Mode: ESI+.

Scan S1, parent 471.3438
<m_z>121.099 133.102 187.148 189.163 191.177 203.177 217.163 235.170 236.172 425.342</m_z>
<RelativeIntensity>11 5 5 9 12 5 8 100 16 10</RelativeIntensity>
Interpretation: [M+H]+ of C30H46O4; best candidate, uncertain: enoxolone, CC1(C(=O)O)CCC2(C)CCC3(C)C(=CC(=O)C4C5(C)CCC(O)C(C)(C)C5CCC43C)C2C1. Class: Prenol lipids. A better scan would help confirm this. Elutes at 1096 s.
Structure candidates for C30H46O4 [M+H]+, most likely first: 0.67 enoxolone, CC1(C(=O)O)CCC2(C)CCC3(C)C(=CC(=O)C4C5(C)CCC(O)C(C)(C)C5CCC43C)C2C1 | 0.08 Obtusilin, CC1CCC2(C(=O)O)CCC3(C)C(=CC(=O)C4C5(C)CCC(O)C(C)(C)C5CCC43C)C2C1C | 0.04 CC1(C)CCC2(C(=O)O)CCC3(C)C(=CC(=O)C4C5(C)CCC(O)C(C)(C)C5CCC43C)C2C1 | 0.04 Koetjapic acid, C=C(C)C1CCC2(C)C(CC=C3C4CC(C)(C(=O)O)CCC4(C)CCC32C)C1(C)CCC(=O)O | 0.17 not listed
Peaks: 121.099 C9H13+ | 133.102 C10H13+ | 187.148 C14H19+ | 189.163 C14H21+ | 191.177 C14H23+ | 203.177 C15H23+ | 235.170 C15H23O2+ | 425.342 C29H45O2+

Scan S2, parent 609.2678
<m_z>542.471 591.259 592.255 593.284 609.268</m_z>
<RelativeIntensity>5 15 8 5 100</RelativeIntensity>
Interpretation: Best ion formula, uncertain: C32H42NaO10+. Elutes at 1238 s.

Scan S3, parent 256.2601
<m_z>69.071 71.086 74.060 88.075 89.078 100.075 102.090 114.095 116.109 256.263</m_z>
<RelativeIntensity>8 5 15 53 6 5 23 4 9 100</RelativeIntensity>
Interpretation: [M+H]+ of C16H33NO; a weak lead is Palmitamide, CCCCCCCCCCCCCCCC(N)=O or something close to it. A better scan would help confirm this. Elutes at 1172 s.
Structure candidates for C16H33NO [M+H]+, most likely first: 0.17 Palmitamide, CCCCCCCCCCCCCCCC(N)=O | 0.83 not listed
Peaks: 69.071 C5H9+ | 71.086 C5H11+ | 74.060 C3H8NO+ | 88.075 C4H10NO+ | 100.075 C5H10NO+ | 102.090 C5H12NO+ | 256.263 C16H34NO+ (precursor)

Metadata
Sample origin: Eremophila platycalyx
Instrument: micrOTOF-Q II
Preparation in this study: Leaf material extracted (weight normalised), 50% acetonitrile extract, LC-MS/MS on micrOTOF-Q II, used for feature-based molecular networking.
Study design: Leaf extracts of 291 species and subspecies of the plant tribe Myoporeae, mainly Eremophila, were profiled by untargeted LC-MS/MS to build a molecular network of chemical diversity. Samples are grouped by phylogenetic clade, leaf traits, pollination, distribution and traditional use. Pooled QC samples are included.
Sample: material: leaf extract; phylogenetic clade: h11; setting: eremean
Project: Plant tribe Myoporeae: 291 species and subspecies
